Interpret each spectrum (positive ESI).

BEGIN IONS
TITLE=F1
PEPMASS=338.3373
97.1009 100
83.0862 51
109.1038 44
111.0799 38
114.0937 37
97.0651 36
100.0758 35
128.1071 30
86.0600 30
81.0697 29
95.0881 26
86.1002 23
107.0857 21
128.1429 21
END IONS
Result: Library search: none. No formula scored well. Low-mass fragments fit 128.1429 C8H18N+, 107.0857 C8H11+, 100.0758 C5H10NO+, 97.1009 C7H13+, 97.0651 C6H9O+, 86.0600 C4H8NO+, 83.0862 C6H11+, 81.0697 C6H9+. tR 5.6 min.

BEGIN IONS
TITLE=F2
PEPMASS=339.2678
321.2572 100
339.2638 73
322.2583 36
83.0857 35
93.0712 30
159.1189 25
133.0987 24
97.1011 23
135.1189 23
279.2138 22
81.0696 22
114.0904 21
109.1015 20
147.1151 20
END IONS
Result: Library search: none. No formula scored well. Mass differences fit H2O to 321.2572. Low-mass fragments fit 109.1015 C8H13+, 97.1011 C7H13+, 83.0857 C6H11+, 81.0696 C6H9+. tR 5.8 min.

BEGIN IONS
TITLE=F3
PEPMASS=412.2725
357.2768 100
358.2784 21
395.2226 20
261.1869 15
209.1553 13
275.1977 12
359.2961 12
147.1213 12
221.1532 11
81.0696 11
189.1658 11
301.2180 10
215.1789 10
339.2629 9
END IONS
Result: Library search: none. No formula scored well. Low-mass fragments fit 81.0696 C6H9+. tR 5.8 min.

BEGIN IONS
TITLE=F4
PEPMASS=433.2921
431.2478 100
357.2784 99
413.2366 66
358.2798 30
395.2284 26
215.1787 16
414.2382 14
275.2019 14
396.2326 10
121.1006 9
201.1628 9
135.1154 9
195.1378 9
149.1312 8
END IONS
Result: Composition C24H42NaO5+; not identified further. This ion alone may not settle the call. Some main peaks are unassigned, so the spectrum may be mixed. tR 5.8 min.

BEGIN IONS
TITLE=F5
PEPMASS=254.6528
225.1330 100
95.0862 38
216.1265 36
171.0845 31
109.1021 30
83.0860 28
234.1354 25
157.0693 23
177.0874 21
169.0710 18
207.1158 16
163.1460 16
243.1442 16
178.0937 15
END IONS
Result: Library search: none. No formula scored well. tR 5.8 min.

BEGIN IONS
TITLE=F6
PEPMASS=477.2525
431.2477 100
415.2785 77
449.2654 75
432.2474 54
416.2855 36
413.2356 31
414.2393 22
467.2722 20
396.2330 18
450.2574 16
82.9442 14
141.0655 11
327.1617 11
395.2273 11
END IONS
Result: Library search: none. No formula scored well. Mass differences fit CH2O2 to 431.2477, CH2O2 + H2O to 413.2356. Low-mass fragments fit 141.0655 C6H9N2O2+. tR 5.9 min.

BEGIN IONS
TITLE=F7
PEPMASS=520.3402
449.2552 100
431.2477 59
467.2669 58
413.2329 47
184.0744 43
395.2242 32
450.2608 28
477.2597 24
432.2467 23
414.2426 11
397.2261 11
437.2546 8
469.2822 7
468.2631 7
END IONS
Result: Composition C26H51NO7P+; not identified further. A better scan would help confirm this. Some main peaks are unassigned, so the spectrum may be mixed. tR 5.9 min.

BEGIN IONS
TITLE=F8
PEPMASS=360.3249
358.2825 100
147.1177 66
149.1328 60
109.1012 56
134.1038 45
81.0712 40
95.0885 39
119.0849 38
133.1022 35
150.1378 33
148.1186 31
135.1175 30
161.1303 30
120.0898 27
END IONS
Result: Ion formula probably C24H42NO+. A better scan would help confirm this. Some main peaks are unassigned, so the spectrum may be mixed. tR 5.9 min.

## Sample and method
Mass spectrometer: maXis
This injection: time: 72 h anaerobic incubation; strain: Propionibacterium acnes HL053PA2; medium: reinforced clostridial medium with bile salts; run type: medium control; extract: methanol; method: polar C18 reverse phase, positive ESI, maXis Q-ToF
Project: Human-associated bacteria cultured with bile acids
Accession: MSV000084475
